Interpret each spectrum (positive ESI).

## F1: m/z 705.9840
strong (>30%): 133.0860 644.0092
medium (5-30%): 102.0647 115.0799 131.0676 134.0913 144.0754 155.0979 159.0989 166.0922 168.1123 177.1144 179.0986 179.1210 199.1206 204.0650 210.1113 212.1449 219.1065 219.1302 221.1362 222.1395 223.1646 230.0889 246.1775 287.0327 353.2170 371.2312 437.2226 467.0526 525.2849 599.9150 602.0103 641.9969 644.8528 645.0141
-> Fragments with one fitting formula: 144.0754 C5H10N3O2+, 102.0647 C3H8N3O+. No confident formula. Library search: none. tR 4.6 min.

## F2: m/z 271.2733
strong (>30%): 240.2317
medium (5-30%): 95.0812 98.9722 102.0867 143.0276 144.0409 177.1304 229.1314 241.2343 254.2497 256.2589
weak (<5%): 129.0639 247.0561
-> Tentatively N-[3-(methylamino)propyl]dodecanamide, CCCCCCCCCCCC(=O)NCCCNC or a related isomer (C16H34N2O, [M+H]+). A better scan would help confirm this. tR 4.9 min.
Possible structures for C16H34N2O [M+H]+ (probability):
N-[3-(methylamino)propyl]dodecanamide, CCCCCCCCCCCC(=O)NCCCNC (61%)
other (39%)
Peak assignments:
254.2497 = C16H32NO+ (NH3 lost)
240.2317 = C15H30NO+ (CH5N lost)

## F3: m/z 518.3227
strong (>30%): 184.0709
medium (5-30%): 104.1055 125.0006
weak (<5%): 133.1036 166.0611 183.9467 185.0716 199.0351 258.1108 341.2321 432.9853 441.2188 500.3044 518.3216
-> Ion formula C26H49NO7P+; adduct and structure open. A better scan would help confirm this. tR 5.6 min.

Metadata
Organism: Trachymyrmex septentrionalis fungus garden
Mass spectrometer: maXis
Method: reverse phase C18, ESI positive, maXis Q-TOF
Latitude and longitude as deposited: 33.08 N, 81.77 W
Material: fungus garden
Extract: dichloromethane-methanol 2:1
Study: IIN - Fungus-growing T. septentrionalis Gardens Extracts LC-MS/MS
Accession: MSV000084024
